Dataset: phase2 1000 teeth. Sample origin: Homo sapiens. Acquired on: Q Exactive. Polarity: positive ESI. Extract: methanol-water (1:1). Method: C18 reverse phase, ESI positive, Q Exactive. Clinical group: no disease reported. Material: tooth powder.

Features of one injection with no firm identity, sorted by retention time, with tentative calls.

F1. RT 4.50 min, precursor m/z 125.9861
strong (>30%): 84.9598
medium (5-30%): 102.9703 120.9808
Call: Probably not a sample metabolite as such: calcium adduct ion, CaC3H4NO2+. Confidence 0.65.

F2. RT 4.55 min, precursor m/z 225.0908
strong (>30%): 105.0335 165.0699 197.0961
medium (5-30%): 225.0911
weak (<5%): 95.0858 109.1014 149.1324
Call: Tentatively methyl 2-hydroxy-2,2-diphenylacetate, COC(=O)C(O)(c1ccccc1)c1ccccc1 (C15H14O3, [M+H-H2O]+). Confidence 0.69.
Structure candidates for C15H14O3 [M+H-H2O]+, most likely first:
- methyl 2-hydroxy-2,2-diphenylacetate, COC(=O)C(O)(c1ccccc1)c1ccccc1, p=0.69
- none of these, p=0.31
Fragment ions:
- 225.0911 precursor
- 197.0961 C14H13O+ (loss of CO)
- 165.0699 C13H9+ (loss of C2H4O2)
- 105.0335 C7H5O+

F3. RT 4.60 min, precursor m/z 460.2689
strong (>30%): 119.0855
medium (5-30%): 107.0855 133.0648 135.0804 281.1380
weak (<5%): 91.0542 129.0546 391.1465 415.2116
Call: Tentatively N=C(N)c1ccc(OCCCC2CCN(CCCOc3ccc(C(=N)N)cc3)CC2)cc1 (C25H35N5O2, [M+Na]+). A better scan would help confirm this. Confidence 0.58.
Structure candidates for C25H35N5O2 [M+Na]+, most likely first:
- N=C(N)c1ccc(OCCCC2CCN(CCCOc3ccc(C(=N)N)cc3)CC2)cc1, p=0.58
- none of these, p=0.42
Fragment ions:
- 281.1380 C14H18N4NaO+
- 135.0804 C9H11O+
- 133.0648 C9H9O+
- 119.0855 C9H11+
- 107.0855 C8H11+

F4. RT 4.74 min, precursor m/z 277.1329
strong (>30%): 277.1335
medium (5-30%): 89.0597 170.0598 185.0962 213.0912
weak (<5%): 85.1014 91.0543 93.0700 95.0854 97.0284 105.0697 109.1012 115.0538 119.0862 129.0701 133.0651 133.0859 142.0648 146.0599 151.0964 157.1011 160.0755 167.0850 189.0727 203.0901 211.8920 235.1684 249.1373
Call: Tentative composition C18H17N2O+. Another ion of the same compound would help confirm this. Confidence 0.55.
Fragment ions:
- 277.1335 precursor
- 185.0962 C13H13O+ (loss of C5H4N2)
- 170.0598 C11H8NO+
- 167.0850 C13H11+
- 160.0755 C10H10NO+
- 157.1011 C12H13+
- 146.0599 C9H8NO+
- 142.0648 C10H8N+
- 133.0651 C9H9O+
- 129.0701 C10H9+
- 119.0862 C9H11+
- 115.0538 C9H7+
- 105.0697 C8H9+
- 95.0854 C7H11+
- 93.0700 C7H9+
- 91.0543 C7H7+

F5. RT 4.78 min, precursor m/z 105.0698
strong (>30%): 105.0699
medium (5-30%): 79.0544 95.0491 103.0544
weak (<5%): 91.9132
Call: The ion is C8H9+.

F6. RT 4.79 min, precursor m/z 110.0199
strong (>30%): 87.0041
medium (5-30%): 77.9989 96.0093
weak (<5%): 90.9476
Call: Probably not a sample metabolite as such: magnesium adduct ion, MgC2H4N3O+. A better scan would help confirm this. Confidence 0.90.

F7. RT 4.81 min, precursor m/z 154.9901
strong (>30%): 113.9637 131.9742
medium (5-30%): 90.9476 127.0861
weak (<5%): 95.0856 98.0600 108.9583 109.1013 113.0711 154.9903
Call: Reads as inorganic or metal-containing ion. Confidence 0.80.

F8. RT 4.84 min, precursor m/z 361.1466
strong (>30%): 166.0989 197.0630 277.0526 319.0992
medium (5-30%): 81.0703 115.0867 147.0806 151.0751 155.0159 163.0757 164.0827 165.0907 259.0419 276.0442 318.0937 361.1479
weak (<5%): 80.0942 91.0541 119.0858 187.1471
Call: Neutral losses: C3H6 to 319.0992. Formula candidates: C20H25O4S+ (90% of fragment height). The first would be C20H24O4S as [M+H]+. If C20H25O4S+: fragments: 319.0992 C17H19O4S+, 277.0526 C14H13O4S+, 259.0419 C14H11O3S+, 197.0630 C10H13O2S+, 165.0907 C10H13O2+, 163.0757 C10H11O2+, 155.0159 C7H7O2S+, 151.0751 C9H11O2+, 147.0806 C10H11O+, 119.0858 C9H11+, 91.0541 C7H7+, 81.0703 C6H9+.
